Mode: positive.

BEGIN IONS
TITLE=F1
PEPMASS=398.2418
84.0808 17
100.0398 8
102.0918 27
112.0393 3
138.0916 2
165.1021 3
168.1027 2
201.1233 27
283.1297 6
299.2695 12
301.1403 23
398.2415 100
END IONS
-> Ion C21H33N3NaO3+, likely [M+Na]+ of C21H33N3O3; structure open. Another ion of the same compound would help confirm this. Estimated probability 0.71. RT 640 s.
Peaks:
m/z 398.2415 C21H33N3NaO3+ (precursor)
m/z 301.1403 C14H20N3NaO3+•
m/z 283.1297 C16H20NaO3+ loss of C5H13N3
m/z 168.1027 C9H14NO2+
m/z 165.1021 C9H13N2O+
m/z 138.0916 C8H12NO+
m/z 112.0393 C5H6NO2+
m/z 102.0918 C5H12NO+
m/z 100.0398 C4H6NO2+
m/z 84.0808 C5H10N+

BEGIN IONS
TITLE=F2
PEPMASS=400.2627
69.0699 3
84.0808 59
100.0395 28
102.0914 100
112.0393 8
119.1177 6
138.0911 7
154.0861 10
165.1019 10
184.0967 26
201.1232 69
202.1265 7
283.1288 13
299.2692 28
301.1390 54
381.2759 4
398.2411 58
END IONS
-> Fragments with one fitting formula: 119.1177 C5H15N2O+, 112.0393 C5H6NO2+, 100.0395 C4H6NO2+, 84.0808 C5H10N+. Formula candidates: C20H38N3O3S+, score 0.09. RT 642 s.

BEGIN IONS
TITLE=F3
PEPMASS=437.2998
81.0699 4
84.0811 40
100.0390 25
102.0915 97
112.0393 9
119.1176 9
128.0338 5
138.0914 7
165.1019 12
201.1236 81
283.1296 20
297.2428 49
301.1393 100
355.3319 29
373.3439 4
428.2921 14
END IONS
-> Fragments with one fitting formula: 128.0338 C5H6NO3+, 119.1176 C5H15N2O+, 112.0393 C5H6NO2+, 102.0915 C5H12NO+, 100.0390 C4H6NO2+, 84.0811 C5H10N+. RT 661 s.

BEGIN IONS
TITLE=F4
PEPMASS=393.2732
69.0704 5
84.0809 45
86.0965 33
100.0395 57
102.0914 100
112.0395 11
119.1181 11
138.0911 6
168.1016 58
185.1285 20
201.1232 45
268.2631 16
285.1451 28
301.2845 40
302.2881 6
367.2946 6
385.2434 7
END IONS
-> Fragments with one fitting formula: 119.1181 C5H15N2O+, 112.0395 C5H6NO2+, 100.0395 C4H6NO2+, 86.0965 C5H12N+, 84.0809 C5H10N+, 69.0704 C5H9+. Formula candidates: C22H37N2O4+, score 0.34. RT 669 s.

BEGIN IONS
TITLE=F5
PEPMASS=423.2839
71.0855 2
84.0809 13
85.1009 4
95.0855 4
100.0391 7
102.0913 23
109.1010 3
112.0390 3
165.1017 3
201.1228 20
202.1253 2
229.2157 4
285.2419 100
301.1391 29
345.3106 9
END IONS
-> Fragments with one fitting formula: 100.0391 C4H6NO2+, 84.0809 C5H10N+. Formula candidates: C23H39N2O5+, score 0.25. RT 672 s.

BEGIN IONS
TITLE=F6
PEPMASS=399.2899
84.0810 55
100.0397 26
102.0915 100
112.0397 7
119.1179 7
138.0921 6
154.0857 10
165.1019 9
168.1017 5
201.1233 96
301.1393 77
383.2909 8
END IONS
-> Fragments with one fitting formula: 138.0921 C8H12NO+, 119.1179 C5H15N2O+, 112.0397 C5H6NO2+, 102.0915 C5H12NO+, 100.0397 C4H6NO2+, 84.0810 C5H10N+. RT 681 s.

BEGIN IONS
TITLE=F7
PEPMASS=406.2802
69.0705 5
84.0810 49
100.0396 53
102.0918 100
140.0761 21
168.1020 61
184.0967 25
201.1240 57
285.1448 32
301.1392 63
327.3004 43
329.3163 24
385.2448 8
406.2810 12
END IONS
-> Fragments with one fitting formula: 102.0918 C5H12NO+, 100.0396 C4H6NO2+, 84.0810 C5H10N+, 69.0705 C5H9+. RT 691 s.

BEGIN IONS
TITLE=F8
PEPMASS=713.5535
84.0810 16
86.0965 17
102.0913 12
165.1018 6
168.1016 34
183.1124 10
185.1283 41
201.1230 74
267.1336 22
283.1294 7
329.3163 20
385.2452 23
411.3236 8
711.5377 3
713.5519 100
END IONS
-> Fragments with one fitting formula: 86.0965 C5H12N+, 84.0810 C5H10N+. RT 694 s.

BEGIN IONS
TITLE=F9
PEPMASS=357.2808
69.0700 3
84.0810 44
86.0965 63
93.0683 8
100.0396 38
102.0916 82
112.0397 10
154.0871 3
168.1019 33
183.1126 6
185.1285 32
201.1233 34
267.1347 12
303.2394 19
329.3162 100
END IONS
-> Fragments with one fitting formula: 112.0397 C5H6NO2+, 102.0916 C5H12NO+, 100.0396 C4H6NO2+, 86.0965 C5H12N+, 84.0810 C5H10N+. RT 702 s.

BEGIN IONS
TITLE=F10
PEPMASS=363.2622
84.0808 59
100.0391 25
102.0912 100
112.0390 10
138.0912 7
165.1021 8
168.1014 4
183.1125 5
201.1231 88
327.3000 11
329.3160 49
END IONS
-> Fragments with one fitting formula: 112.0390 C5H6NO2+, 100.0391 C4H6NO2+, 84.0808 C5H10N+. Formula candidates: C21H35N2O3+, score 0.22. RT 707 s.

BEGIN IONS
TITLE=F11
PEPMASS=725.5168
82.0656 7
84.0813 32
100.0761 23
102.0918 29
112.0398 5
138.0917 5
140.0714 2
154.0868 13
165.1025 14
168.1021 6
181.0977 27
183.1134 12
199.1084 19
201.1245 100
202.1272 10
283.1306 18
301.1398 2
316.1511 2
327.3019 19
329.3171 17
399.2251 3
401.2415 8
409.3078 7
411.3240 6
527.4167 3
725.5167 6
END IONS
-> Fragments with one fitting formula: 154.0868 C8H12NO2+, 138.0917 C8H12NO+, 102.0918 C5H12NO+, 100.0761 C5H10NO+, 84.0813 C5H10N+, 82.0656 C5H8N+. RT 711 s.

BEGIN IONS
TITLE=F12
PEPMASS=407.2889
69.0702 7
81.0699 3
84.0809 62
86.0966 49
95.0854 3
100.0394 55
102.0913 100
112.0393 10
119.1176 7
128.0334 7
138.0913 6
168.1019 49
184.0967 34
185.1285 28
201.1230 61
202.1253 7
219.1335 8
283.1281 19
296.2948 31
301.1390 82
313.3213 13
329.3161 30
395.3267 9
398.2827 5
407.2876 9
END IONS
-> Fragments with one fitting formula: 128.0334 C5H6NO3+, 119.1176 C5H15N2O+, 112.0393 C5H6NO2+, 100.0394 C4H6NO2+, 86.0966 C5H12N+, 84.0809 C5H10N+, 69.0702 C5H9+. RT 730 s.

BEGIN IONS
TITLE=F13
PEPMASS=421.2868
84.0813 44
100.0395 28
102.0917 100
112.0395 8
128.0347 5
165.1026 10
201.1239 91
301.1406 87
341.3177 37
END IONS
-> Fragments with one fitting formula: 128.0347 C5H6NO3+, 112.0395 C5H6NO2+, 102.0917 C5H12NO+, 100.0395 C4H6NO2+, 84.0813 C5H10N+. RT 733 s.

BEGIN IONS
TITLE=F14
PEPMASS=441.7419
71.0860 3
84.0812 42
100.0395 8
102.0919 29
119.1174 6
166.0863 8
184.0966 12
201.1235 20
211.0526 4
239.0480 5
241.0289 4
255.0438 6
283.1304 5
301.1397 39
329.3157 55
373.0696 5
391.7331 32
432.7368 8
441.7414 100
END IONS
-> Fragments with one fitting formula: 119.1174 C5H15N2O+, 102.0919 C5H12NO+, 100.0395 C4H6NO2+, 84.0812 C5H10N+, 71.0860 C5H11+. RT 737 s.

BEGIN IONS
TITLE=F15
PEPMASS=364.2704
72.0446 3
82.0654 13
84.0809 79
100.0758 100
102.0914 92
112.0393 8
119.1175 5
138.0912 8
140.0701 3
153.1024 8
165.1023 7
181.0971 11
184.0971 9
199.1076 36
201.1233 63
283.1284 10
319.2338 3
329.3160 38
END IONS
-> Fragments with one fitting formula: 153.1024 C8H13N2O+, 112.0393 C5H6NO2+, 84.0809 C5H10N+, 82.0654 C5H8N+. RT 754 s.

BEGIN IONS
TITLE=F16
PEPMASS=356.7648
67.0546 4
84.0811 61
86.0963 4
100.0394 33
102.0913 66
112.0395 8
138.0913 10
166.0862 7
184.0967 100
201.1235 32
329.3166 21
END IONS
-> Fragments with one fitting formula: 112.0395 C5H6NO2+, 100.0394 C4H6NO2+, 84.0811 C5H10N+. RT 764 s.

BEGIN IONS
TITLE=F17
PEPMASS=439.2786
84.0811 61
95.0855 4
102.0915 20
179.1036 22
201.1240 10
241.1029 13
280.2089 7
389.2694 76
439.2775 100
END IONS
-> Fragments with one fitting formula: 95.0855 C7H11+, 84.0811 C5H10N+. RT 766 s.

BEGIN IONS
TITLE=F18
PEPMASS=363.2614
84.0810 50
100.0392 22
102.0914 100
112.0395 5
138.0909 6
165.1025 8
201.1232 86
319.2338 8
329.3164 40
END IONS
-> Fragments with one fitting formula: 112.0395 C5H6NO2+, 100.0392 C4H6NO2+, 84.0810 C5H10N+. RT 767 s.

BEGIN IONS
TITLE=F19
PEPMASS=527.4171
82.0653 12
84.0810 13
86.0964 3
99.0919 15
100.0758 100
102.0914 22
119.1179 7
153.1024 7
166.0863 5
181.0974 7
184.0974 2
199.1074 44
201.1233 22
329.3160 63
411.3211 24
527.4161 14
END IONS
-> Tentative composition C28H55N4O5+. Estimated probability 0.51. RT 779 s.
Peaks:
m/z 527.4161 C28H55N4O5+ (precursor)
m/z 411.3211 C23H43N2O4+ loss of C5H12N2O
m/z 329.3160 C19H41N2O2+ loss of C9H14N2O3
m/z 199.1074 C9H15N2O3+
m/z 181.0974 C9H13N2O2+
m/z 166.0863 C9H12NO2+
m/z 153.1024 C8H13N2O+
m/z 119.1179 C5H15N2O+
m/z 102.0914 C5H12NO+
m/z 100.0758 C5H10NO+
m/z 99.0919 C5H11N2+
m/z 84.0810 C5H10N+
m/z 82.0653 C5H8N+

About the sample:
Organism or sample type: Pseudoalteromonas
Acquired on: impact II
Strain: Cnat-2-18
Medium: agar
Extract: Lyophilized
Dataset: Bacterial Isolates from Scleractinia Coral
